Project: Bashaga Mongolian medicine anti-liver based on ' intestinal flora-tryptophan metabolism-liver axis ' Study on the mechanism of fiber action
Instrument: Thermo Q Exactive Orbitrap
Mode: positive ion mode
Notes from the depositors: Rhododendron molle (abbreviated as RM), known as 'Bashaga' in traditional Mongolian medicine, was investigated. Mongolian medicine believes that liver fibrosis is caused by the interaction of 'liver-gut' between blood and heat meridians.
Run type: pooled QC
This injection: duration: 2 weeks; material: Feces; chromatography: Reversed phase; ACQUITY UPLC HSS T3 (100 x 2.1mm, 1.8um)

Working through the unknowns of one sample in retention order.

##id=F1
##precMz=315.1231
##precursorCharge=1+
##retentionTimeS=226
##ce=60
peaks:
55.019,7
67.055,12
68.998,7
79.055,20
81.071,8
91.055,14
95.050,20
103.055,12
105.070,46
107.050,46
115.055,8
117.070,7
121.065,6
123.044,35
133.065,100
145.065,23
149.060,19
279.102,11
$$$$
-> C18H19O5+; most likely C18H18O5 as [M+H]+. No structure assigned. Confidence 0.81.
Peak formulas, by exact mass: 55.019 C3H3O+; 67.055 C5H7+; 68.998 C3HO2+; 79.055 C6H7+; 81.071 C6H9+; 91.055 C7H7+; 95.050 C6H7O+; 103.055 C8H7+; 105.070 C8H9+; 107.050 C7H7O+; 115.055 C9H7+; 117.070 C9H9+; 121.065 C8H9O+; 123.044 C7H7O2+; 133.065 C9H9O+; 145.065 C10H9O+; 149.060 C9H9O2+
Ranked candidates for C18H18O5 [M+H]+: 5-Hydroxyenterolactone, O=C1OCC(Cc2cccc(O)c2)C1Cc1cc(O)cc(O)c1, p=0.15; O=C1OCC(C(O)c2cccc(O)c2)C1Cc1cccc(O)c1, p=0.05; 6-Hydroxyenterolactone, O=C1OCC(Cc2cccc(O)c2)C1Cc1cc(O)ccc1O, p=0.04; 2-Hydroxyenterolactone, O=C1OCC(Cc2cccc(O)c2)C1Cc1cccc(O)c1O, p=0.03; something else, p=0.73

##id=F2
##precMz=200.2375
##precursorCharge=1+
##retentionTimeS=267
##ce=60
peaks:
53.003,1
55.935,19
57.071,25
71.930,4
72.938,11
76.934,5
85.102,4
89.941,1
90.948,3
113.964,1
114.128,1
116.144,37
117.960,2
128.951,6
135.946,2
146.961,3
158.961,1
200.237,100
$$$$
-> Composition C13H30N+; not identified further. Class: Organonitrogen compounds. A better scan would help confirm this. Confidence 0.98.
Peak formulas, by exact mass: 57.071 C4H9+; 85.102 C6H13+; 114.128 C7H16N+ (C6H14 lost); 116.144 C7H18N+ (C6H12 lost); 200.237 precursor

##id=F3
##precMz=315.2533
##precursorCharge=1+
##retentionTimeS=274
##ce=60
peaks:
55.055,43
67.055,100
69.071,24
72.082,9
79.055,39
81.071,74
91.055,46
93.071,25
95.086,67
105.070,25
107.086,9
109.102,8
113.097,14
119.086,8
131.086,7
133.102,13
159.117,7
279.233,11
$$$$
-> C18H35O4+; most likely C18H34O4 as [M+H]+. No structure assigned. Class: Fatty Acyls. Confidence 0.88.
Peak formulas, by exact mass: 55.055 C4H7+; 67.055 C5H7+; 69.071 C5H9+; 79.055 C6H7+; 81.071 C6H9+; 91.055 C7H7+; 93.071 C7H9+; 95.086 C7H11+; 105.070 C8H9+; 107.086 C8H11+; 109.102 C8H13+; 113.097 C7H13O+; 119.086 C9H11+; 131.086 C10H11+; 133.102 C10H13+; 159.117 C12H15+; 279.233 C18H31O2+ (2 H2O lost)

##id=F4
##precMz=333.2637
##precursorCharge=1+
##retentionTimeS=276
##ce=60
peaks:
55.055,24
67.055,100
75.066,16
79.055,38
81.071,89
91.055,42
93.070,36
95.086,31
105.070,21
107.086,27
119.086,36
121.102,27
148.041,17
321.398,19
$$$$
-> Tentative composition C18H37O5+. Confidence 0.76.
Peak formulas, by exact mass: 55.055 C4H7+; 67.055 C5H7+; 79.055 C6H7+; 81.071 C6H9+; 91.055 C7H7+; 93.070 C7H9+; 95.086 C7H11+; 105.070 C8H9+; 107.086 C8H11+; 119.086 C9H11+; 121.102 C9H13+
Ranked candidates for C18H36O5 [M+H]+: Isophloionolic acid, O=C(O)CCCCCCCC(O)C(O)CCCCCCCCO, p=0.10; 10,13,16-trihydroxyoctadecanoic acid, CCC(O)CCC(O)CCC(O)CCCCCCCCC(=O)O, p=0.06; 5,8,12-trihydroxyoctadecanoic acid, CCCCCCC(O)CCCC(O)CCC(O)CCCC(=O)O, p=0.04; 9,10,12-trihydroxyoctadecanoic acid, CCCCCCC(O)CC(O)C(O)CCCCCCCC(=O)O, p=0.04; something else, p=0.76

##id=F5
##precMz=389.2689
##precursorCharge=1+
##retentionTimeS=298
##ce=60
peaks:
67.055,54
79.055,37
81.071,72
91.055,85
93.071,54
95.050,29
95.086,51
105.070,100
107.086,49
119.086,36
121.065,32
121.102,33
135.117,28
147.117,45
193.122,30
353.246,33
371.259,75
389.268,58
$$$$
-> Low-mass fragments fit 121.102 C9H13+, 121.065 C8H9O+, 119.086 C9H11+, 107.086 C8H11+, 105.070 C8H9+, 95.086 C7H11+, 95.050 C6H7O+, 93.071 C7H9+, 91.055 C7H7+, 81.071 C6H9+, 79.055 C6H7+, 67.055 C5H7+. Often a marker: 91.055 (benzyl or tropylium); isomers are possible. Formula: undetermined. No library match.

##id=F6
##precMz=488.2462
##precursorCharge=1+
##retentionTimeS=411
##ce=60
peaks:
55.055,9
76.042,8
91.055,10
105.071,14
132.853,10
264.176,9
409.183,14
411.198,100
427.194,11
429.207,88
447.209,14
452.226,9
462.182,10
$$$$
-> Low-mass fragments fit 105.071 C8H9+, 91.055 C7H7+. Formula: undetermined. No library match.

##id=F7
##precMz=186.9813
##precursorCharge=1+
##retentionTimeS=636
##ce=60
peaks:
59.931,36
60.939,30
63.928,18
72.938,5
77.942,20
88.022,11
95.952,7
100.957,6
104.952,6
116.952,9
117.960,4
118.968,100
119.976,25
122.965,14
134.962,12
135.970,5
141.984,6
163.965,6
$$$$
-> Reads as inorganic or metal-containing ion. Confidence 0.80.

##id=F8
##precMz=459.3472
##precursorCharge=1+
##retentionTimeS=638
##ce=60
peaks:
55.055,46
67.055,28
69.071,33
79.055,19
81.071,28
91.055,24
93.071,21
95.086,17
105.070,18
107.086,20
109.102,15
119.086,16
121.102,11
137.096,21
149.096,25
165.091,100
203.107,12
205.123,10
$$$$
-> Composition C29H47O4+; not identified further. A better scan would help confirm this. Confidence 0.98.
Peak formulas, by exact mass: 55.055 C4H7+; 67.055 C5H7+; 69.071 C5H9+; 79.055 C6H7+; 81.071 C6H9+; 91.055 C7H7+; 93.071 C7H9+; 95.086 C7H11+; 105.070 C8H9+; 107.086 C8H11+; 109.102 C8H13+; 119.086 C9H11+; 121.102 C9H13+; 137.096 C9H13O+; 149.096 C10H13O+; 165.091 C10H13O2+; 205.123 C13H17O2+

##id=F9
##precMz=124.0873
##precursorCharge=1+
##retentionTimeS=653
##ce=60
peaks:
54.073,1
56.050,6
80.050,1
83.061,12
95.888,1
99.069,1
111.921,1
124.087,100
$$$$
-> Tentative composition C6H10N3+. Confidence 0.83.
Peak formulas, by exact mass: 56.050 C3H6N+ (C3H4N2 lost); 80.050 C5H6N+ (CH4N2 lost); 83.061 C4H7N2+ (C2H3N lost); 124.087 precursor

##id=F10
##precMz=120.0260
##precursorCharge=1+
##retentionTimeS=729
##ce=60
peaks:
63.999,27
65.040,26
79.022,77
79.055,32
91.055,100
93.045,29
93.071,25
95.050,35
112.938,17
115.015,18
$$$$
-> Formula: undetermined. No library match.
